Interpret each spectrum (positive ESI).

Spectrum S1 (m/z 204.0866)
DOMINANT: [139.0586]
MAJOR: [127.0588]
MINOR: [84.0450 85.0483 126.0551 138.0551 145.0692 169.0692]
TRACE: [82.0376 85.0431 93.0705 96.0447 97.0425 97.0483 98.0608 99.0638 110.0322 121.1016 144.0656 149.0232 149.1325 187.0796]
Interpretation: Ion formula C8H14NO5+; adduct and structure open. Much of the strong signal is not assigned to this ion. Eluted at 898 s.

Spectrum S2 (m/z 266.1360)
DOMINANT: [194.1516 [C10H21NNaO+ (C2O3 lost)]]
MAJOR: [266.1373 [precursor]]
MINOR: [222.1468 [C11H21NNaO2+ (CO2 lost)]]
TRACE: [132.1277 200.1074 248.0930]
Interpretation: Ion C12H21NNaO4+, likely [M+Na]+ of C12H21NO4; structure open. Eluted at 874 s.

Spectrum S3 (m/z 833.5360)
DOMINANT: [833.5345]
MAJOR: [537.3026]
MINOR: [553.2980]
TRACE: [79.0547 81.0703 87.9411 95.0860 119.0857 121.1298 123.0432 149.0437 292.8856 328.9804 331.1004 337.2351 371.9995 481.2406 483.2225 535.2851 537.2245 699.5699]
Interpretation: Small ions: 119.0857 C9H11+, 95.0860 C7H11+, 81.0703 C6H9+, 79.0547 C6H7+. No confident formula. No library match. Eluted at 904 s.

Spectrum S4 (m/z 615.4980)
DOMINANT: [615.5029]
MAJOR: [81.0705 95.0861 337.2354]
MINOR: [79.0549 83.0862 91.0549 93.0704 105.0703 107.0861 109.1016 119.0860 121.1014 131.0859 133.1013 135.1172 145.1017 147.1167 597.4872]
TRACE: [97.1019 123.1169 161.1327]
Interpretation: Small ions: 161.1327 C12H17+, 147.1167 C11H15+, 145.1017 C11H13+, 135.1172 C10H15+, 133.1013 C10H13+, 131.0859 C10H11+, 123.1169 C9H15+, 121.1014 C9H13+, 119.0860 C9H11+, 109.1016 C8H13+, 107.0861 C8H11+, 105.0703 C8H9+, 95.0861 C7H11+, 93.0704 C7H9+. No confident formula. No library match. Eluted at 919 s.

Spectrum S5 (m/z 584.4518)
DOMINANT: [283.1540 [C15H23O5+] 313.2738 [C19H37O3+] 521.3822]
MAJOR: [227.1284 [C12H19O4+]]
MINOR: [81.0706 [C6H9+] 83.0861 [C6H11+] 93.0704 [C7H9+] 95.0860 [C7H11+] 107.0859 [C8H11+] 109.1012 [C8H13+] 121.1015 [C9H13+] 135.1170 [C10H15+] 145.1014 [C11H13+] 163.1118 [C11H15O+]]
TRACE: [71.0862 [C5H11+] 79.0547 [C6H7+] 85.1019 [C6H13+] 91.0547 [C7H7+] 97.0652 [C6H9O+] 97.1018 [C7H13+] 181.1227 [C11H17O2+] 550.2357]
Interpretation: Best ion formula, uncertain: C33H62NO7+. Eluted at 880 s.

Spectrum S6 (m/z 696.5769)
DOMINANT: [616.5012]
MAJOR: [81.0706 [C6H9+] 95.0860 [C7H11+]]
MINOR: [79.0551 [C6H7+] 83.0863 [C6H11+] 91.0550 [C7H7+] 93.0708 [C7H9+] 96.0896 97.1017 [C7H13+] 107.0863 [C8H11+] 109.1018 [C8H13+] 121.1019 [C9H13+] 133.1015 [C10H13+] 243.2119 [C18H27+] 335.2583 [C21H35O3+] 336.2615 337.2751 [C21H37O3+] 338.2779 353.2695 [C21H37O4+] 354.2729 615.4958]
TRACE: [71.0865 [C5H11+]]
Interpretation: Best ion formula, uncertain: C41H78NO7+. Eluted at 914 s.

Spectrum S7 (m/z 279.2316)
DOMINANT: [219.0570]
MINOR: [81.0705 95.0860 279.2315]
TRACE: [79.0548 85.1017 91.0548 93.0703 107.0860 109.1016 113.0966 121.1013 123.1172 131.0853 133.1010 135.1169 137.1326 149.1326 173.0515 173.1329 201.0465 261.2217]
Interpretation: Ion formula C18H31O2+; adduct and structure open. Eluted at 895 s.

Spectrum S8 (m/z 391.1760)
DOMINANT: [145.0761 [C9H9N2+] 149.0235 [C8H5O3+] 176.0706 [C10H10NO2+] 245.0921 [C13H13N2O3+] 247.1077 [C13H15N2O3+]]
MAJOR: [157.0761 [C10H9N2+]]
MINOR: [148.0756 [C9H10NO+] 160.0759 [C10H10NO+] 188.0709 [C11H10NO2+] 188.1182 [C11H14N3+] 219.1129 [C12H15N2O2+] 259.1077 [C14H15N2O3+] 291.1124 [C18H15N2O2+] 391.1756 [precursor]]
TRACE: [71.0862 [C5H11+] 125.0714 [C6H9N2O+] 133.0761 [C8H9N2+] 167.0341 191.1185 [C11H15N2O+] 201.1023 [C12H13N2O+] 216.1132 [C12H14N3O+] 217.0974 [C12H13N2O2+]]
Interpretation: Best ion formula, uncertain: C22H23N4O3+. Eluted at 944 s.

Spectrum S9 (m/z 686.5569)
DOMINANT: [339.2893 [C21H39O3+] 533.4203]
MAJOR: [81.0705 [C6H9+] 95.0861 [C7H11+] 109.1015 [C8H13+] 493.3893]
MINOR: [79.0549 [C6H7+] 83.0861 [C6H11+] 91.0548 [C7H7+] 93.0705 [C7H9+] 97.1017 [C7H13+] 107.0858 [C8H11+] 121.1016 [C9H13+] 135.1168 [C10H15+] 149.1325 [C11H17+] 227.1281 [C12H19O4+] 229.1433 [C12H21O4+] 269.1751 [C15H25O4+] 277.2161 [C18H29O2+] 351.2524 [C21H35O4+] 615.4985 [C39H67O5+ (H9NO3 lost)] 633.5072]
Interpretation: Best ion formula, uncertain: C39H76NO8+. Eluted at 902 s.

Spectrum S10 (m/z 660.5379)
DOMINANT: [313.2737 [C19H37O3+] 467.3728]
MAJOR: [71.0863 [C5H11+] 81.0705 [C6H9+] 95.0861 [C7H11+] 109.1015 [C8H13+] 229.1434 [C12H21O4+] 507.4047]
MINOR: [79.0552 [C6H7+] 83.0861 [C6H11+] 85.1018 [C6H13+] 93.0705 [C7H9+] 97.1015 [C7H13+] 107.0857 [C8H11+] 173.1172 [C9H17O3+] 227.1276 [C12H19O4+] 269.1755 [C15H25O4+] 277.2162 [C18H29O2+] 299.2583 [C18H35O3+] 351.2539 [C21H35O4+] 589.4843 [C37H65O5+ (H9NO3 lost)] 607.4932 [C37H67O6+ (2 H2O + NH3 lost)]]
Interpretation: Best ion formula, uncertain: C37H74NO8+. Eluted at 908 s.

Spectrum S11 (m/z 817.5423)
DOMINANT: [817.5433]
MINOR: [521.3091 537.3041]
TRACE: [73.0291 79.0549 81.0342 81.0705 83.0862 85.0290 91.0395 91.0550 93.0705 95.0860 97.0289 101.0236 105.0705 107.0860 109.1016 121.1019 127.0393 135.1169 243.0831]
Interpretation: Small ions: 135.1169 C10H15+, 127.0393 C6H7O3+, 109.1016 C8H13+, 107.0860 C8H11+, 101.0236 C4H5O3+, 97.0289 C5H5O2+, 95.0860 C7H11+, 93.0705 C7H9+, 91.0395 C3H7O3+, 85.0290 C4H5O2+. No confident formula. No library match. Eluted at 918 s.

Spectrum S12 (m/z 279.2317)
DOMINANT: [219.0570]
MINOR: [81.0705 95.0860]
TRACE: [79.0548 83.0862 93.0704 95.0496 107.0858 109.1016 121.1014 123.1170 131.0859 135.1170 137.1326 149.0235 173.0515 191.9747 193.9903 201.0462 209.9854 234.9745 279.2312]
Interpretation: Ion formula C18H31O2+; adduct and structure open. Eluted at 933 s.

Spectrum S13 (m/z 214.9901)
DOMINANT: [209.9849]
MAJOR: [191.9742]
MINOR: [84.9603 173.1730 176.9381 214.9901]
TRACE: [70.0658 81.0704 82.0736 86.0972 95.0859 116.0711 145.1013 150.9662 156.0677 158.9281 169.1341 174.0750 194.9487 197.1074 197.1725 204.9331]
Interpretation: Reads as inorganic or metal-containing ion. Eluted at 946 s.

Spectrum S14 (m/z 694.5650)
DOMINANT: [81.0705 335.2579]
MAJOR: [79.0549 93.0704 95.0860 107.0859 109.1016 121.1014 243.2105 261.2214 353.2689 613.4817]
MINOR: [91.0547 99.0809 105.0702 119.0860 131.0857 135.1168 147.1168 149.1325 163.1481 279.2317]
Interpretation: Small ions: 163.1481 C12H19+, 149.1325 C11H17+, 147.1168 C11H15+, 135.1168 C10H15+, 131.0857 C10H11+, 121.1014 C9H13+, 119.0860 C9H11+, 109.1016 C8H13+, 107.0859 C8H11+, 105.0702 C8H9+, 99.0809 C6H11O+, 95.0860 C7H11+, 93.0704 C7H9+, 91.0547 C7H7+. Possible markers: 91.0547 (benzyl or tropylium). No confident formula. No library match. Eluted at 890 s.

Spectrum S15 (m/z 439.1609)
DOMINANT: [247.1077 [C13H15N2O3+] 362.1133 [C20H16N3O4+ (C2H7NO2 lost)]]
MAJOR: [107.0495 [C7H7O+] 159.0554 [C9H7N2O+] 219.1128 [C12H15N2O2+] 421.1510 [C22H21N4O5+ (H2O lost)]]
MINOR: [100.0399 [C4H6NO2+] 131.0603 [C8H7N2+] 175.0502 [C9H7N2O2+] 188.0706 [C11H10NO2+] 218.0924 [C11H12N3O2+] 234.0757 [C12H12NO4+]]
TRACE: [130.0654 [C9H8N+] 150.0916 [C9H12NO+] 160.0757 [C10H10NO+] 176.0706 [C10H10NO2+] 177.0661 [C9H9N2O2+] 191.1180 [C11H15N2O+] 200.0816 [C11H10N3O+] 202.0736 259.0865 [C17H11N2O+] 278.1860]
Interpretation: Tentatively O-thaxtomin A, CN1C(=O)C(O)(Cc2ccccc2O)N(C)C(=O)C1Cc1c[nH]c2cccc([N+](=O)[O-])c12 or a related isomer (C22H22N4O6, [M+H]+). Likely class: Carboxylic acids and derivatives. Eluted at 936 s.

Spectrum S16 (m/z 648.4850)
DOMINANT: [126.0552 [C6H8NO2+] 138.0550 [C7H8NO2+] 204.0867 [C8H14NO5+]]
MAJOR: [84.0450 [C4H6NO+]]
MINOR: [144.0654 [C6H10NO3+] 168.0654 [C8H10NO3+] 186.0763 [C8H12NO4+] 648.4858 [precursor]]
TRACE: [79.0548 81.0343 81.0705 [C6H9+] 83.0860 95.0861 [C7H11+] 96.0450 [C5H6NO+] 97.0289 98.0605 [C5H8NO+] 107.0862 109.0288 109.1014 121.1016 222.0969 370.7551]
Interpretation: Best ion formula, uncertain: C38H66NO7+. Eluted at 906 s.

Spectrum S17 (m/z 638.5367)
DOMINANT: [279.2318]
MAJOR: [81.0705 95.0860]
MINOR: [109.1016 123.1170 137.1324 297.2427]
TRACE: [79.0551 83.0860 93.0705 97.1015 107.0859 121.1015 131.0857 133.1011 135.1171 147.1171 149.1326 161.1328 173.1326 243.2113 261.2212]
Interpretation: Small ions: 147.1171 C11H15+, 137.1324 C10H17+, 135.1171 C10H15+, 133.1011 C10H13+, 123.1170 C9H15+, 121.1015 C9H13+, 109.1016 C8H13+, 107.0859 C8H11+, 97.1015 C7H13+, 95.0860 C7H11+, 83.0860 C6H11+, 81.0705 C6H9+. Tentative formulas, best first: C38H72NO6+ (93% of fragment height). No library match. Eluted at 896 s.

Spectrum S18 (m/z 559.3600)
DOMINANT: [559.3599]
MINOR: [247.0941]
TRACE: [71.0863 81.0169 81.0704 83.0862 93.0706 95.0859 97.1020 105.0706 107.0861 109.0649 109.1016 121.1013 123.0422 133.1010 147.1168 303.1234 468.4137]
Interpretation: Tentative formulas, best first: C31H52NaO7+ (67% of fragment height). Top candidate: [M+Na]+ of C31H52O7. Under C31H52NaO7+: peaks explained: 303.1234 C17H19O5+, 247.0941 C12H16NaO4+, 147.1168 C11H15+, 133.1010 C10H13+, 123.0422 C5H8NaO2+, 121.1013 C9H13+, 109.1016 C8H13+, 109.0649 C7H9O+, 107.0861 C8H11+, 105.0706 C8H9+, 97.1020 C7H13+, 95.0859 C7H11+, 93.0706 C7H9+, 83.0862 C6H11+, 81.0704 C6H9+, 71.0863 C5H11+. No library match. Eluted at 887 s.

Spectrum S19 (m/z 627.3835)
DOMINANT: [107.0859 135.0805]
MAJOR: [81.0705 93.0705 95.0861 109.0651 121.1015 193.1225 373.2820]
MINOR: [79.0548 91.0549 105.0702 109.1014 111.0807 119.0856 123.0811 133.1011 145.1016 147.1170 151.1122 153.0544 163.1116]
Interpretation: Small ions: 163.1116 C11H15O+, 153.0544 C8H9O3+, 151.1122 C10H15O+, 147.1170 C11H15+, 145.1016 C11H13+, 135.0805 C9H11O+, 133.1011 C10H13+, 123.0811 C8H11O+, 121.1015 C9H13+, 119.0856 C9H11+, 111.0807 C7H11O+, 109.1014 C8H13+, 109.0651 C7H9O+, 107.0859 C8H11+, 105.0702 C8H9+, 95.0861 C7H11+. No confident formula. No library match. Eluted at 874 s.

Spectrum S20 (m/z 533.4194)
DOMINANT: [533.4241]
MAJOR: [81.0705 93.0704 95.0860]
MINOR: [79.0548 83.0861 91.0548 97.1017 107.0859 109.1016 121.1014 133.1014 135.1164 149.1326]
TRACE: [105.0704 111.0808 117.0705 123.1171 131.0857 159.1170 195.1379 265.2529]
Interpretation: Small ions: 159.1170 C12H15+, 149.1326 C11H17+, 133.1014 C10H13+, 131.0857 C10H11+, 123.1171 C9H15+, 121.1014 C9H13+, 117.0705 C9H9+, 111.0808 C7H11O+, 109.1016 C8H13+, 107.0859 C8H11+, 105.0704 C8H9+, 97.1017 C7H13+, 95.0860 C7H11+, 93.0704 C7H9+, 91.0548 C7H7+, 83.0861 C6H11+, 79.0548 C6H7+. Possible markers: 91.0548 (benzyl or tropylium). No confident formula. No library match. Eluted at 903 s.

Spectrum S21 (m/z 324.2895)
DOMINANT: [324.2896 [precursor]]
MAJOR: [81.0705 [C6H9+] 95.0860 [C7H11+] 109.1015 [C8H13+]]
MINOR: [79.0550 [C6H7+] 83.0862 [C6H11+] 91.0547 [C7H7+] 93.0704 [C7H9+] 97.1018 [C7H13+] 105.0704 [C8H9+] 107.0860 [C8H11+] 119.0856 [C9H11+] 121.1013 [C9H13+] 123.1171 [C9H15+] 133.1012 [C10H13+] 147.1169 [C11H15+] 165.1283 [C11H17O+] 193.1245 245.2268 [C18H29+ (C2H9NO2 lost)] 306.2066 306.2789 [C20H36NO+ (H2O lost)] 307.2625]
Interpretation: Ion C20H38NO2+, likely [M+H]+ of C20H37NO2; structure open. Eluted at 932 s.

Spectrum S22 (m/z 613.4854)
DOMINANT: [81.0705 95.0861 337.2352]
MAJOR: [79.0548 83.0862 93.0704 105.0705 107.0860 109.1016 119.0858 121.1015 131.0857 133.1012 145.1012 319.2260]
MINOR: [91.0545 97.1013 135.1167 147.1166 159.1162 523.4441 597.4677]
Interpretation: Small ions: 147.1166 C11H15+, 145.1012 C11H13+, 135.1167 C10H15+, 133.1012 C10H13+, 131.0857 C10H11+, 121.1015 C9H13+, 119.0858 C9H11+, 109.1016 C8H13+, 107.0860 C8H11+, 105.0705 C8H9+, 97.1013 C7H13+, 95.0861 C7H11+, 93.0704 C7H9+, 91.0545 C7H7+, 79.0548 C6H7+. Possible markers: 91.0545 (benzyl or tropylium). No confident formula. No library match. Eluted at 889 s.

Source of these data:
Sample origin: Streptomyces scabies
MS platform: Q Exactive
Study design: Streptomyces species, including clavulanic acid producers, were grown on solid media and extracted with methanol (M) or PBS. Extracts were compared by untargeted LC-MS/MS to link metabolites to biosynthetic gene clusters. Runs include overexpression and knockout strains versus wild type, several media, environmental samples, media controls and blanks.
Medium: OBA
Extract: methanol
Genotype: knockout
Data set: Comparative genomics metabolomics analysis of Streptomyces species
